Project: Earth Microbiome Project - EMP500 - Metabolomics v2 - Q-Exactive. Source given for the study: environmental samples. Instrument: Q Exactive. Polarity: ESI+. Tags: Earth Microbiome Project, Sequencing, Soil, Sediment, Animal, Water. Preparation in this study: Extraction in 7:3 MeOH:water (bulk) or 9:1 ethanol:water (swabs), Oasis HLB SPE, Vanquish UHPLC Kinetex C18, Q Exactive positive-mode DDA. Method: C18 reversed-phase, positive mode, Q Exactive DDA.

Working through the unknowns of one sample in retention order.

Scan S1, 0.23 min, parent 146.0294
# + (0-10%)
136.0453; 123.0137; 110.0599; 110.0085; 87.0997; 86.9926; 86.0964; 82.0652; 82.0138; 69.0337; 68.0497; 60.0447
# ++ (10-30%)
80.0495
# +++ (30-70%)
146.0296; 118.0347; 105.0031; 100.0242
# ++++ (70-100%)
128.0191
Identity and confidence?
Reads as magnesium adduct ion (MgC3H8NO4+). Estimated probability 0.95.

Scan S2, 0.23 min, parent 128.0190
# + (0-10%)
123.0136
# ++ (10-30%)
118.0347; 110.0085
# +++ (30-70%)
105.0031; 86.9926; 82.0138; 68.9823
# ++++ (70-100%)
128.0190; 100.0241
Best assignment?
Reads as magnesium adduct ion (MgC3H6NO3+). Estimated probability 0.73.

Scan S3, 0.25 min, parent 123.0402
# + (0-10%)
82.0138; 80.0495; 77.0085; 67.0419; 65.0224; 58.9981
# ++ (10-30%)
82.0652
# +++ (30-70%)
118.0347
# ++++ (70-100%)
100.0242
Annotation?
Reads as magnesium adduct ion (MgC4H7N2O+). Estimated probability 0.89.

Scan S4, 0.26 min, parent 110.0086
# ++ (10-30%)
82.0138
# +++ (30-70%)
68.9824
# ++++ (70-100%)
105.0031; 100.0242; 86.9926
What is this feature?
Reads as magnesium adduct ion (MgC3H4NO2+). Estimated probability 0.97.

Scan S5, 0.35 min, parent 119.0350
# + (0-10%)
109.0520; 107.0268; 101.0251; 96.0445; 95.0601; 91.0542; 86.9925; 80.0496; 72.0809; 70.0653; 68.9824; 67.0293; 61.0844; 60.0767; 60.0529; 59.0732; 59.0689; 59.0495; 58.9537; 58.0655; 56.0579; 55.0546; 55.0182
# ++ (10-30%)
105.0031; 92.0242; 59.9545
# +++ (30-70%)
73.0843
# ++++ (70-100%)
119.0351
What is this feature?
Best ion formula, uncertain: C5H3N4+. Another ion of the same compound would help confirm this.

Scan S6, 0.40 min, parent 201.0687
# + (0-10%)
155.0634 [C7H11N2S+ loss of CH2O2]; 142.0558; 141.0476 [C6H9N2S+ loss of C2H4O2]; 127.0322 [C5H7N2S+ loss of C3H6O2]; 123.0912 [C7H11N2+ loss of CH2O2S]; 114.0370 [C5H8NS+ loss of C3H5NO2]
# ++ (10-30%)
186.0454 [C7H10N2O2S+•]; 168.0349 [C7H8N2OS+•]
# ++++ (70-100%)
201.0688 [precursor]
Identity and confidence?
C8H13N2O2S+; most likely C8H12N2O2S as [M+H]+. No structure assigned. Estimated probability 0.86.

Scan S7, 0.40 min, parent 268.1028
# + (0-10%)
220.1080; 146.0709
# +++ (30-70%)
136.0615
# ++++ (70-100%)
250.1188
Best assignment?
The ion is C10H14N5O4+. A better scan would help confirm this.

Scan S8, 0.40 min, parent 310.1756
# + (0-10%)
267.1163; 167.1175 [C9H15N2O+]
# ++ (10-30%)
310.1745 [precursor]; 195.1124 [C10H15N2O2+]; 126.0547 [C6H8NO2+]; 116.0704 [C5H10NO2+]; 98.0599 [C5H8NO+]
# ++++ (70-100%)
213.1230 [C10H17N2O3+ loss of C5H7NO]; 70.0653 [C4H8N+]
What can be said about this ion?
Likely Pro-Pro-Pro, O=C(O)C1CCCN1C(=O)C1CCCN1C(=O)C1CCCN1 or a close isomer (C15H23N3O4, [M+H]+). Class: Polypeptides. Estimated probability 0.79.
Candidates for C15H23N3O4 [M+H]+, with the chance of each: Pro-Pro-Pro, O=C(O)C1CCCN1C(=O)C1CCCN1C(=O)C1CCCN1 0.79; not listed 0.21

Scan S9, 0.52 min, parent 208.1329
# ++ (10-30%)
116.0704 [C5H10NO2+ loss of C7H8]; 58.0655 [C3H8N+]
# +++ (30-70%)
208.1329 [precursor]
# ++++ (70-100%)
91.0541 [C7H7+]
Which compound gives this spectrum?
C12H18NO2+; most likely C12H18NO2 as [M]+. No structure assigned. Estimated probability 0.78.
Candidates for C12H18NO2 [M]+, with the chance of each: CC(=O)OC[N+](C)(C)Cc1ccccc1 (in silico) 0.18; not listed 0.82

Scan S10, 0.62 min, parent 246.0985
# + (0-10%)
204.0769 [C10H10N3O2+ loss of CH2N2]; 186.0657 [C10H8N3O+ loss of CH4N2O]; 176.0817 [C9H10N3O+ loss of C2H2N2O]; 175.0489; 165.0658 [C8H9N2O2+ loss of C3H3N3]; 161.0705 [C9H9N2O+ loss of C2H3N3O]; 159.0552 [C9H7N2O+ loss of C2H5N3O]; 158.0711 [C9H8N3+ loss of C2H4N2O2]; 147.0548 [C8H7N2O+ loss of C3H5N3O]; 144.0444 [C9H6NO+]; 137.0457 [C5H5N4O+]; 133.0758 [C8H9N2+]; 118.0650 [C8H8N+]; 116.0704; 86.0964; 84.0808; 70.0654 [C4H8N+]
# ++ (10-30%)
193.0604
# +++ (30-70%)
229.0717 [C11H9N4O2+ loss of NH3]; 217.0718 [C10H9N4O2+ loss of CH3N]; 203.0924 [C10H11N4O+ loss of HNCO]; 187.0499 [C10H7N2O2+ loss of CH5N3]
# ++++ (70-100%)
246.0982 [precursor]
Best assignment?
[M+H]+ of C11H11N5O2; best candidate, uncertain: N=C1NC(=O)C(=C2CCNC(=O)c3[nH]ccc32)N1. Estimated probability 0.59.
Candidates for C11H11N5O2 [M+H]+, with the chance of each: N=C1NC(=O)C(=C2CCNC(=O)c3[nH]ccc32)N1 0.59; NC1=NC(=C2CNC(=O)c3[nH]ccc3C2)C(=O)N1 0.06; not listed 0.35

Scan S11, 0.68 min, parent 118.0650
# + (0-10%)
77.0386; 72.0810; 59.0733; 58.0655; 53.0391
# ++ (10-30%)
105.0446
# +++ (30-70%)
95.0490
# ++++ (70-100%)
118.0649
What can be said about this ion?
Best ion formula, uncertain: C8H8N+.

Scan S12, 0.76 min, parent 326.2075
# + (0-10%)
308.0692; 257.1498 [C12H21N2O4+ loss of C4H7N]; 202.0644; 98.0598 [C5H8NO+]; 84.0809 [C5H10N+]
# ++ (10-30%)
326.2085 [precursor]; 308.1213; 211.1438 [C11H19N2O2+]; 127.0322; 116.0705 [C5H10NO2+]; 86.0965 [C5H12N+]
# +++ (30-70%)
183.1490 [C10H19N2O+]
# ++++ (70-100%)
213.1232 [C10H17N2O3+]; 70.0654 [C4H8N+]
What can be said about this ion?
[M+H]+ of C16H27N3O4; a weak lead is Ile-Pro-Pro, CCC(C)C(N)C(=O)N1CCCC1C(=O)N1CCCC1C(=O)O or something close to it. Class: Polypeptides. Estimated probability 0.55.
Candidates for C16H27N3O4 [M+H]+, with the chance of each: Ile-Pro-Pro, CCC(C)C(N)C(=O)N1CCCC1C(=O)N1CCCC1C(=O)O 0.55; Leu-Pro-Pro, CC(C)CC(N)C(=O)N1CCCC1C(=O)N1CCCC1C(=O)O 0.13; not listed 0.32

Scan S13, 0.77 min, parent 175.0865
# + (0-10%)
158.0917; 130.0974; 72.0809
# ++ (10-30%)
175.0868 [precursor]; 116.0704; 60.0560
# +++ (30-70%)
158.0599 [C10H8NO+ loss of NH3]; 130.0650 [C9H8N+ loss of CH3NO]; 70.0654 [C4H8N+]
# ++++ (70-100%)
157.0759 [C10H9N2+ loss of H2O]; 118.0650 [C8H8N+ loss of C2H3NO]
Annotation?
[M+H]+ of C10H10N2O; best candidate, uncertain: 2-amino-1-(1H-indol-3-yl)ethanone, NCC(=O)c1c[nH]c2ccccc12. Estimated probability 0.67.
Candidates for C10H10N2O [M+H]+, with the chance of each: 2-amino-1-(1H-indol-3-yl)ethanone, NCC(=O)c1c[nH]c2ccccc12 0.67; not listed 0.33

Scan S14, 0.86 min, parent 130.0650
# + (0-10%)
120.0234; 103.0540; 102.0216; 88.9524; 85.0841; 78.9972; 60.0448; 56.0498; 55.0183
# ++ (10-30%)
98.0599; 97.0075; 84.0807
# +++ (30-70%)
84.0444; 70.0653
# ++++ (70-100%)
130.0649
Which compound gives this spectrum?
Best ion formula, uncertain: C9H8N+.

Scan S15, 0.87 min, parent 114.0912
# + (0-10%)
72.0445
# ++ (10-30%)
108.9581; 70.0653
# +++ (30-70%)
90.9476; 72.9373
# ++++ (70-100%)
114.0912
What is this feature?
Best ion formula, uncertain: C6H12NO+.

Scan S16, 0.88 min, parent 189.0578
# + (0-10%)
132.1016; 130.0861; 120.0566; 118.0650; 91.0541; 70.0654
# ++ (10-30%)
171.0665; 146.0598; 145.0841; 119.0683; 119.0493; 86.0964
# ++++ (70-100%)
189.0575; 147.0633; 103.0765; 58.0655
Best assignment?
No formula scored well. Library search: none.

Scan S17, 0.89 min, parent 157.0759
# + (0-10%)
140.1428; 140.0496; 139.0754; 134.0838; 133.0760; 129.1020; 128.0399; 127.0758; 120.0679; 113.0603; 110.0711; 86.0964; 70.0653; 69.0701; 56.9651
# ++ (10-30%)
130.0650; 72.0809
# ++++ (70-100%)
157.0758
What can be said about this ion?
C10H9N2+; most likely C10H8N2 as [M+H]+. No structure assigned.

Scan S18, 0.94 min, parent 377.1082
# + (0-10%)
127.0322; 70.0652 [C4H8N+]
# ++ (10-30%)
58.0655 [C3H8N+]
# +++ (30-70%)
377.1072 [precursor]
# ++++ (70-100%)
86.0964 [C5H12N+]
Best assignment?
Best ion formula, uncertain: C14H23KN2NaO6+. Another ion of the same compound would help confirm this. Estimated probability 0.64.

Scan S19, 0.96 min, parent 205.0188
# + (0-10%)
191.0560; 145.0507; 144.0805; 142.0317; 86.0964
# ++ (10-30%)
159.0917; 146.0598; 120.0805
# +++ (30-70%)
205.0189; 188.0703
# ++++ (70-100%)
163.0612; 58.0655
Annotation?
Low-mass fragments fit 145.0507 C7H5N4+. No formula scored well. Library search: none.
